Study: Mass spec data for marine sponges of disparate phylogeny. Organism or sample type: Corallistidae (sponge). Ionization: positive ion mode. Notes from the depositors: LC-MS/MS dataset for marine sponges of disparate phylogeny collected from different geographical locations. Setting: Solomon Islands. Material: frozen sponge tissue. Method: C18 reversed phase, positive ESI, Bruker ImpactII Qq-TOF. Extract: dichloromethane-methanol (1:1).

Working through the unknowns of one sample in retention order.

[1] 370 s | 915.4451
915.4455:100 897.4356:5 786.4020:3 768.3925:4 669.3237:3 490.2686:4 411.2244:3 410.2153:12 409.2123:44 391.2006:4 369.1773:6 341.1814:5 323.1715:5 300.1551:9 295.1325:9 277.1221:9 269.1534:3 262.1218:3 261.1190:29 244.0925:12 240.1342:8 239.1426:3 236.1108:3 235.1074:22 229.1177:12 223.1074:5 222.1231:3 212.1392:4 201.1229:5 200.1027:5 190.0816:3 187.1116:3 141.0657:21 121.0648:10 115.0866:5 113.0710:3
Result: Tentative composition C43H63N8O14+.
Fragment ions: 113.0710 C5H9N2O+ | 115.0866 C5H11N2O+ | 121.0648 C8H9O+ | 141.0657 C6H9N2O2+ | 187.1116 C13H15O+ | 190.0816 C6H12N3O4+ | 200.1027 C8H14N3O3+ | 201.1229 C9H17N2O3+ | 212.1392 C10H18N3O2+ | 222.1231 C11H16N3O2+ | 223.1074 C11H15N2O3+ | 229.1177 C10H17N2O4+ | 235.1074 C12H15N2O3+ | 239.1426 C17H19O+ | 240.1342 C11H18N3O3+ | 244.0925 C9H14N3O5+ | 261.1190 C9H17N4O5+ | 269.1534 C18H21O2+ | 786.4020 C38H56N7O11+ | 897.4356 C43H61N8O13+ loss of H2O | 915.4455 C43H63N8O14+ (precursor)

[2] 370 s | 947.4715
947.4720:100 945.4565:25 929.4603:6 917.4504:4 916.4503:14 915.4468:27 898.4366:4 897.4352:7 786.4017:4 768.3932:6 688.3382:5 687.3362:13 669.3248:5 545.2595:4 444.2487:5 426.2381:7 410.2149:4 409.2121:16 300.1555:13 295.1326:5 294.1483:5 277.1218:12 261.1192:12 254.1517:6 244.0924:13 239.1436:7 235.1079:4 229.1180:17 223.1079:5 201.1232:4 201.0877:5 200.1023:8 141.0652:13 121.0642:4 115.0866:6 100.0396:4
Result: Precursor loses H2O to 929.4603, CH4O to 915.4468. Fragments with one fitting formula: 115.0866 C5H11N2O+, 100.0396 C4H6NO2+. No confident formula. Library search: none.

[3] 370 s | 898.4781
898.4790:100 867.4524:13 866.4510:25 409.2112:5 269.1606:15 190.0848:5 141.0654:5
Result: Precursor loses CH4O to 866.4510. Fragments with one fitting formula: 141.0654 C6H9N2O2+. No confident formula. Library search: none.

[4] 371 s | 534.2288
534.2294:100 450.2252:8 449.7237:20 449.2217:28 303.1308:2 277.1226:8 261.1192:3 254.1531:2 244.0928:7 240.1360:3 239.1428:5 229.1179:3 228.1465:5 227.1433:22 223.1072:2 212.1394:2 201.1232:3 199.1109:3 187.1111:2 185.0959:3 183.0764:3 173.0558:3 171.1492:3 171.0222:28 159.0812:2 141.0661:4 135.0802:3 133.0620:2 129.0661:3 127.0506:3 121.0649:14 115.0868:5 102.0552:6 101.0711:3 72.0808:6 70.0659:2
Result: Fragments with one fitting formula: 115.0868 C5H11N2O+, 102.0552 C4H8NO2+, 101.0711 C4H9N2O+, 72.0808 C4H10N+, 70.0659 C4H8N+. No confident formula. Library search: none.

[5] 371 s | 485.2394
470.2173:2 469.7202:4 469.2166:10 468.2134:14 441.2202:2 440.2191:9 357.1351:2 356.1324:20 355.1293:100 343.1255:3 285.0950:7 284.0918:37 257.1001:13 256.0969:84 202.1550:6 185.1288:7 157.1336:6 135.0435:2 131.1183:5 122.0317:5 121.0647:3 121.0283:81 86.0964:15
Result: Precursor loses NH3 to 468.2134. Tentative formulas, best first: C25H33N4O6+ (score 0.67, explains 85%). Top candidate: [M+H]+ of C25H32N4O6. If C25H33N4O6+: fragments: 468.2134 C25H30N3O6+, 440.2191 C24H30N3O5+, 355.1293 C19H19N2O5+, 284.0918 C16H14NO4+, 256.0969 C15H14NO3+, 202.1550 C9H20N3O2+, 185.1288 C9H17N2O2+, 157.1336 C8H17N2O+, 131.1183 C6H15N2O+, 121.0283 C7H5O2+, 86.0964 C5H12N+. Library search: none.

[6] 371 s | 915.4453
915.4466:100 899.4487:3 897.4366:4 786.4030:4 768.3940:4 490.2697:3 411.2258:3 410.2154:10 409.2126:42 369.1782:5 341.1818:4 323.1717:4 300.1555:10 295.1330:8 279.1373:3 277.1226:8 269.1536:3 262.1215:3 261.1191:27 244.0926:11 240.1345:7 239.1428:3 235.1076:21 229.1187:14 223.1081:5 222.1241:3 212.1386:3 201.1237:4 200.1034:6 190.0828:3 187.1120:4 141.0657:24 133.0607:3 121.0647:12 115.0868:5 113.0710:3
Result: Tentative composition C43H63N8O14+.
Fragment ions: 113.0710 C5H9N2O+ | 115.0868 C5H11N2O+ | 121.0647 C8H9O+ | 133.0607 C4H9N2O3+ | 141.0657 C6H9N2O2+ | 187.1120 C13H15O+ | 200.1034 C8H14N3O3+ | 201.1237 C9H17N2O3+ | 212.1386 C10H18N3O2+ | 222.1241 C11H16N3O2+ | 223.1081 C11H15N2O3+ | 235.1076 C12H15N2O3+ | 239.1428 C17H19O+ | 240.1345 C11H18N3O3+ | 244.0926 C9H14N3O5+ | 261.1191 C9H17N4O5+ | 269.1536 C18H21O2+ | 295.1330 C19H19O3+ | 786.4030 C38H56N7O11+ | 897.4366 C43H61N8O13+ loss of H2O | 915.4466 C43H63N8O14+ (precursor)

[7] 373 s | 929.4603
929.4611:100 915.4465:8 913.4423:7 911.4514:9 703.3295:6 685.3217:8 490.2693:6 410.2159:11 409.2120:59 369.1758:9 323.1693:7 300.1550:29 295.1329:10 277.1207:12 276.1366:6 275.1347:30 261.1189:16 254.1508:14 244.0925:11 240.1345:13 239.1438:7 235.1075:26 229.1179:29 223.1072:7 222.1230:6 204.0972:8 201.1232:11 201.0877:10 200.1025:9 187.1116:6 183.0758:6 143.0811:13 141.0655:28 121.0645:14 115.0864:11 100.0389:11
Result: Precursor loses H2O to 911.4514. Fragments with one fitting formula: 143.0811 C6H11N2O2+, 141.0655 C6H9N2O2+, 115.0864 C5H11N2O+, 100.0389 C4H6NO2+. No confident formula. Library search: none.

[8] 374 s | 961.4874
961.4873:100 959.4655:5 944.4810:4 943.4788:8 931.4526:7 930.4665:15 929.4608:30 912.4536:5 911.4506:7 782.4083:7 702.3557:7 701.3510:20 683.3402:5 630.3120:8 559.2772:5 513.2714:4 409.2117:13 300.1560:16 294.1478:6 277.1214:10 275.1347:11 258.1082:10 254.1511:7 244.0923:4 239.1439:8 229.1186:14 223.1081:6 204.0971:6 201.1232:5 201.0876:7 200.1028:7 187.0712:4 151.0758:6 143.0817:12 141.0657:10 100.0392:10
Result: Precursor loses H2O to 943.4788, CH4O to 929.4608. Fragments with one fitting formula: 141.0657 C6H9N2O2+, 100.0392 C4H6NO2+. No confident formula. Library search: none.
